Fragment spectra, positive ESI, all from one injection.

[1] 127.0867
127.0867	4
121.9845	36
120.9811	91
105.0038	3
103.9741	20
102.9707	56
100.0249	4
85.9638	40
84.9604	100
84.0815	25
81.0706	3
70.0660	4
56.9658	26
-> Tentative composition C6H11N2O+. Some main peaks are unassigned, so the spectrum may be mixed. Retention 106 s.

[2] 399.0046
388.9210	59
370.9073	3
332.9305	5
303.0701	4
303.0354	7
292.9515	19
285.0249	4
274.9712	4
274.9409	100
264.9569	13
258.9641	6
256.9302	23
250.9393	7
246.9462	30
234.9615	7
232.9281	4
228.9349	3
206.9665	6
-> Likely inorganic or metal-containing ion. Estimated probability 0.65. Retention 106 s.

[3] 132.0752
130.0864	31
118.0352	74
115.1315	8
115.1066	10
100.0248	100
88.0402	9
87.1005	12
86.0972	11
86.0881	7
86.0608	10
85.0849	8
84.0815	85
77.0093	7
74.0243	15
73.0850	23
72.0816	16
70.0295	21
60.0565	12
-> No annotation. Retention 109 s.

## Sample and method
Mass spectrometer: Q Exactive
Material: sewage sludge
Method: iterative inclusion list acquisition
Study: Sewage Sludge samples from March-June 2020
